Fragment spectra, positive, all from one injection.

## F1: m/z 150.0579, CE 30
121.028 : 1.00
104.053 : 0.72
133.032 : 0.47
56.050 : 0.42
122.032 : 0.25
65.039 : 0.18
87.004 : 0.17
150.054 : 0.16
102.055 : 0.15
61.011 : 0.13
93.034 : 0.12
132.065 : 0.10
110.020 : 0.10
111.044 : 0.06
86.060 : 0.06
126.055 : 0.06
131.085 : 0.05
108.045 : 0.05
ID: Losses from the precursor: NH3 to 133.032, CH2O2 to 104.053. Small ions: 102.055 C4H8NO2+, 86.060 C4H8NO+. The spectrum may be mixed. It comes off at 665 s.

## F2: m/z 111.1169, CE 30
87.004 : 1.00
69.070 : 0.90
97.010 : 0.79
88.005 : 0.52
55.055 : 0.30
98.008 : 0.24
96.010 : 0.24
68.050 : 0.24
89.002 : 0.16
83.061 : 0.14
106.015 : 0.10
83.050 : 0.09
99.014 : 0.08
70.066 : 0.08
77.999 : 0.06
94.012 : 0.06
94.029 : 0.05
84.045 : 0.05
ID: Best ion formula, uncertain: C8H15+. Much of the strong signal is not assigned to this ion. The spectrum may be mixed. It comes off at 666 s.

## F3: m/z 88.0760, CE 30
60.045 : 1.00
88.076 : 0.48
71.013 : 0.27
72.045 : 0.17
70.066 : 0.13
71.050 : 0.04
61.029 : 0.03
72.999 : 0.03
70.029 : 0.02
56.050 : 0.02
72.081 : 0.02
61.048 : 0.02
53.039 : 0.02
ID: Ion C4H10NO+, likely [M+H]+ of C4H9NO; structure open. Estimated probability 0.77. It comes off at 666 s.
Chance of each structure for C4H9NO [M+H]+: 37% N-ethylacetamide, CCNC(C)=O | 8% Butyramide, CCCC(N)=O | 55% something else
Fragment ions: 60.045 = C2H6NO+ (C2H4 lost) | 70.066 = C4H8N+ (H2O lost) | 71.050 = C4H7O+ (NH3 lost) | 72.045 = C3H6NO+ (CH4 lost) | 88.076 = precursor

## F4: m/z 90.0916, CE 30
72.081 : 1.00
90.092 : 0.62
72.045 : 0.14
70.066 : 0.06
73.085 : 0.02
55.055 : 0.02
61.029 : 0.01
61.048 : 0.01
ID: Likely Dimethylethanolamine, CN(C)CCO (C4H11NO, [M+H]+). Estimated probability 0.76. The spectrum may be mixed. It comes off at 666 s.
Chance of each structure for C4H11NO [M+H]+: 76% Dimethylethanolamine, CN(C)CCO | 24% something else
Fragment ions: 72.081 = C4H10N+ (H2O lost) | 90.092 = precursor

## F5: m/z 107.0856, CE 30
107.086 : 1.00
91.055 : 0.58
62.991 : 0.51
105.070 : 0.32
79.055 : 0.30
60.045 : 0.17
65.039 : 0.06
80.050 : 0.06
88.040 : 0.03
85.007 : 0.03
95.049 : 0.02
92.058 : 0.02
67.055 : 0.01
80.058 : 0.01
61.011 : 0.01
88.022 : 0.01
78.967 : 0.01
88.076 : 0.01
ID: Ion formula C8H11+; adduct and structure open. It comes off at 667 s.

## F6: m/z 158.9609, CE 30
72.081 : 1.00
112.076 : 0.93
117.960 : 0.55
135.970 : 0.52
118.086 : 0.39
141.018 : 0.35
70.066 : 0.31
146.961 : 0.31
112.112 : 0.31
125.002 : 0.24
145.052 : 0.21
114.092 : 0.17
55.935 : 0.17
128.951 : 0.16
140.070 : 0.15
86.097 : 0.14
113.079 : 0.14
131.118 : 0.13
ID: No confident match or formula. The spectrum may be mixed. It comes off at 667 s.

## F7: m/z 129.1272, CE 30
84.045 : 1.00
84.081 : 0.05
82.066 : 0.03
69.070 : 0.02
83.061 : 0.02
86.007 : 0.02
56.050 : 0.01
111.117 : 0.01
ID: Best ion formula, uncertain: C8H17O+. Much of the strong signal is not assigned to this ion. The spectrum may be mixed. It comes off at 667 s.

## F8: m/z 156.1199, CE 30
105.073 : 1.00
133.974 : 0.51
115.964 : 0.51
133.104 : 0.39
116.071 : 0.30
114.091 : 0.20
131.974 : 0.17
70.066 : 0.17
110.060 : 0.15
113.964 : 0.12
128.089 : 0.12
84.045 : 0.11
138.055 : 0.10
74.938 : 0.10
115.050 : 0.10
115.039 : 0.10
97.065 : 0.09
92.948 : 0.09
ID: No annotation. The spectrum may be mixed. It comes off at 667 s.

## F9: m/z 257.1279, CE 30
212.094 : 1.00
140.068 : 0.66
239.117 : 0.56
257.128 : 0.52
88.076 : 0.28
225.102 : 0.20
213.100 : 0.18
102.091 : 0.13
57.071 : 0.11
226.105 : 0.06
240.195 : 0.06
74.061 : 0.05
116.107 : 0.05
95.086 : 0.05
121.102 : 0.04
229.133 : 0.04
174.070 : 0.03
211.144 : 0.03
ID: Best ion formula, uncertain: C15H17N2O2+. Estimated probability 0.65. It comes off at 667 s.
Fragment ions: 57.071 = C4H9+ | 74.061 = C3H8NO+ (C12H9NO lost) | 88.076 = C4H10NO+ (C11H7NO lost) | 95.086 = C7H11+ (C8H6N2O2 lost) | 102.091 = C5H12NO+ (C10H5NO lost) | 121.102 = C9H13+ (C6H4N2O2 lost) | 212.094 = C13H12N2O+• | 225.102 = C14H13N2O+ (CH4O lost) | 239.117 = C15H15N2O+ (H2O lost) | 257.128 = precursor

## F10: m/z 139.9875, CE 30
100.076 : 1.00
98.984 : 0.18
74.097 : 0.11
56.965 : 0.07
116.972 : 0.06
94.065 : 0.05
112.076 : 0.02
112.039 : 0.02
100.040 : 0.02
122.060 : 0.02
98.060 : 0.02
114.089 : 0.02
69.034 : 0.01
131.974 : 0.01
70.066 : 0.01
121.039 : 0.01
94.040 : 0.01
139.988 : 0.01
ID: Unassigned. The spectrum may be mixed. It comes off at 668 s.

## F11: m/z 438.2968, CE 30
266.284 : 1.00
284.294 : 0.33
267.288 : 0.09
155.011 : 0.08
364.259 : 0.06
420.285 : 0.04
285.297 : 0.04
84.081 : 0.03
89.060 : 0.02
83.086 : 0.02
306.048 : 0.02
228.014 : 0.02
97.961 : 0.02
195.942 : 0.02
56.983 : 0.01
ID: Ion formula C21H45NO6P+; adduct and structure open. It comes off at 668 s.

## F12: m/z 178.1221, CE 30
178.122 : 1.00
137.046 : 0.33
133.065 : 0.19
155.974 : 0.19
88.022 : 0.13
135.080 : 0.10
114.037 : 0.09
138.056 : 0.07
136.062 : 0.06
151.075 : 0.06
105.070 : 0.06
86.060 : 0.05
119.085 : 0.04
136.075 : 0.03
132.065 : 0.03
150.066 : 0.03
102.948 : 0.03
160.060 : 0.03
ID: Ion formula C11H16NO+; adduct and structure open. This scan alone may not settle the call. The spectrum may be mixed. It comes off at 668 s.

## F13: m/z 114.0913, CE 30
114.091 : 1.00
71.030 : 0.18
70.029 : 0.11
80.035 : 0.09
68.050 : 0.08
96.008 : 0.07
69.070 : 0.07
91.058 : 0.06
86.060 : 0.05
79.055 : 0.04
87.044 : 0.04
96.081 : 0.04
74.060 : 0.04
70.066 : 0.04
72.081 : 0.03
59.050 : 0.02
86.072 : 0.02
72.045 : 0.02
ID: Ion C6H12NO+, likely [M+H]+ of C6H11NO; structure open. Estimated probability 0.75. The spectrum may be mixed. It comes off at 669 s.
Chance of each structure for C6H11NO [M+H]+: 15% Caprolactam, OC1=NCCCCC1 | 6% 2-hydroxyhexanenitrile, CCCCC(O)C#N | 79% something else
Fragment ions: 59.050 = C3H7O+ (C3H5N lost) | 68.050 = C4H6N+ (C2H6O lost) | 69.070 = C5H9+ (CH3NO lost) | 70.029 = C3H4NO+ (C3H8 lost) | 70.066 = C4H8N+ (C2H4O lost) | 72.045 = C3H6NO+ (C3H6 lost) | 72.081 = C4H10N+ (C2H2O lost) | 74.060 = C3H8NO+ (C3H4 lost) | 79.055 = C6H7+ (H2O + NH3 lost) | 86.060 = C4H8NO+ (C2H4 lost) | 96.081 = C6H10N+ (H2O lost) | 114.091 = precursor

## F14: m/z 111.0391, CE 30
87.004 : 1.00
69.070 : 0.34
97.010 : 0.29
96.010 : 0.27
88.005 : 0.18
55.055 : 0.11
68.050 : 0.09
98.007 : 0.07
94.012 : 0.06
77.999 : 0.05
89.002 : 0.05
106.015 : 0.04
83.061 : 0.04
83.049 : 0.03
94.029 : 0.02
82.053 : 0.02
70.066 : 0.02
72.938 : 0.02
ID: No confident match or formula. The spectrum may be mixed. It comes off at 669 s.

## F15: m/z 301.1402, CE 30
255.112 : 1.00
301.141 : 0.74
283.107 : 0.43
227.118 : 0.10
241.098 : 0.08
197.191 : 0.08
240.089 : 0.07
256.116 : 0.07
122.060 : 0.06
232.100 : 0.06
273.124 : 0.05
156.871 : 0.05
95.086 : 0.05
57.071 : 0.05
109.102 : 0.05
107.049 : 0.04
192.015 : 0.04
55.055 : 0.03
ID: Ion formula C16H22NaO4+; adduct and structure open. This scan alone may not settle the call. Much of the strong signal is not assigned to this ion. It comes off at 669 s.

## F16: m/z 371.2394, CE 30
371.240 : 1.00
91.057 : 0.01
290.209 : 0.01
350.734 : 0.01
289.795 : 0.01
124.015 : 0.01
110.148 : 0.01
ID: Ion formula C18H36NaO6+; adduct and structure open. Another ion of the same compound would help confirm this. It comes off at 669 s.

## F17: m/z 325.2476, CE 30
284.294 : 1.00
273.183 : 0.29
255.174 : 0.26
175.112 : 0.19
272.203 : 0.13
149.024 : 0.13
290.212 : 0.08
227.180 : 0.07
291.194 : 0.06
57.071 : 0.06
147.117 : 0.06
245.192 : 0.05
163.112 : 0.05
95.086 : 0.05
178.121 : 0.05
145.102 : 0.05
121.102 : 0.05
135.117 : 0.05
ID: Small ions: 163.112 C11H15O+, 147.117 C11H15+, 95.086 C7H11+. It comes off at 670 s.

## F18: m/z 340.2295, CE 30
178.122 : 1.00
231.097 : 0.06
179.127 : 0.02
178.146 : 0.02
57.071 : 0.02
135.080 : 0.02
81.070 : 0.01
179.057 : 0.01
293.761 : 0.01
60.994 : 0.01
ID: Ion C19H34NO2S+, likely [M+H]+ of C19H33NO2S; structure open. This scan alone may not settle the call. Estimated probability 0.84. It comes off at 670 s.
Fragment ions: 178.122 = C11H16NO+ (C8H18OS lost)

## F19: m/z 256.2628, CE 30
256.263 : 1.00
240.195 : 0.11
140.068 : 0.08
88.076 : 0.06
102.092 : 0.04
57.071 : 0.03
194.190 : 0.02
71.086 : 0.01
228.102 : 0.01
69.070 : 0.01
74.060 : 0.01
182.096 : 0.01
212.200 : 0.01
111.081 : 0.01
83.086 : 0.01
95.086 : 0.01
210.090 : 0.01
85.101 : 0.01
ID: Ion formula C16H34NO+; adduct and structure open. It comes off at 671 s.

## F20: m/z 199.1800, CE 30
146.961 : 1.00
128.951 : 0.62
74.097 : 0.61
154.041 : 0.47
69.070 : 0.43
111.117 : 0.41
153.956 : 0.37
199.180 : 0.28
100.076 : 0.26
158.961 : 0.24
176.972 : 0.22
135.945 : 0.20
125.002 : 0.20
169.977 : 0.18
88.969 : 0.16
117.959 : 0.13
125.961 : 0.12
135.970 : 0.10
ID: Ion C11H23N2O+, likely [M+H]+ of C11H22N2O; structure open. Much of the strong signal is not assigned to this ion. The spectrum may be mixed. It comes off at 671 s.

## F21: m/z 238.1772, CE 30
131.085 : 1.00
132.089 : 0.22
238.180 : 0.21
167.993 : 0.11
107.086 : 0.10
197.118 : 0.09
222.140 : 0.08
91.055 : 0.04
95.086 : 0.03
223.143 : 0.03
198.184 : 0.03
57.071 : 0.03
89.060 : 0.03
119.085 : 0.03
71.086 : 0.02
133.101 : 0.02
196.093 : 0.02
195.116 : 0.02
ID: Ion formula C12H25NNaO2+; adduct and structure open. Another ion of the same compound would help confirm this. Much of the strong signal is not assigned to this ion. It comes off at 671 s.

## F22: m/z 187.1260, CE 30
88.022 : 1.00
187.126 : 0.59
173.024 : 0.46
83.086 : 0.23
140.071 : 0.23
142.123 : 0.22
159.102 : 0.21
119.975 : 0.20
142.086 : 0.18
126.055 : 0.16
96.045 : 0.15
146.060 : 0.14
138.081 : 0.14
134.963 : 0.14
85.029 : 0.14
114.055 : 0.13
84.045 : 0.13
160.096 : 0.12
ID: Small ions: 83.086 C6H11+. The spectrum may be mixed. It comes off at 671 s.

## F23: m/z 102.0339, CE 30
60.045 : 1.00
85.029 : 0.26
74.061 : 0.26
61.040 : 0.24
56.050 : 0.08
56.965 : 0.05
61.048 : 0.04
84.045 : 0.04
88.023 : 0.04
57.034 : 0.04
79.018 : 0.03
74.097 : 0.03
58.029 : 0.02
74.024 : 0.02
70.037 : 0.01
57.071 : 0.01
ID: No confident match or formula. The spectrum may be mixed. It comes off at 671 s.

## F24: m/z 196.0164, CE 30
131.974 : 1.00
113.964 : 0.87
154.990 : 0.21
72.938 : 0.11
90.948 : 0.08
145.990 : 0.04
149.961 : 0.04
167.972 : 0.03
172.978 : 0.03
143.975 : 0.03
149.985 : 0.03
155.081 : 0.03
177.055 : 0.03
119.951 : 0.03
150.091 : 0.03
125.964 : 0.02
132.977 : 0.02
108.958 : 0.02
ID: Reads as inorganic or metal-containing ion. Estimated probability 0.80. It comes off at 672 s.

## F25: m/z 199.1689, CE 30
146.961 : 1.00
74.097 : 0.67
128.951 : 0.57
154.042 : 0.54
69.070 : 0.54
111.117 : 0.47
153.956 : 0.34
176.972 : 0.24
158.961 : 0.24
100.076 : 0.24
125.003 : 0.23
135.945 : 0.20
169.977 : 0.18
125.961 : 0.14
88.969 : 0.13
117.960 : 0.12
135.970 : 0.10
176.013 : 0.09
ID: Ion formula C12H23O2+; adduct and structure open. Much of the strong signal is not assigned to this ion. The spectrum may be mixed. It comes off at 672 s.

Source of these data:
Species: Mus musculus
Acquired on: Thermo Q Exactive Orbitrap
Run details: strain: C57BL/6; treatment: unilateral ischemia-reperfusion (UIR); method: positive mode; time: day 21 after surgery; material: kidney
Dataset: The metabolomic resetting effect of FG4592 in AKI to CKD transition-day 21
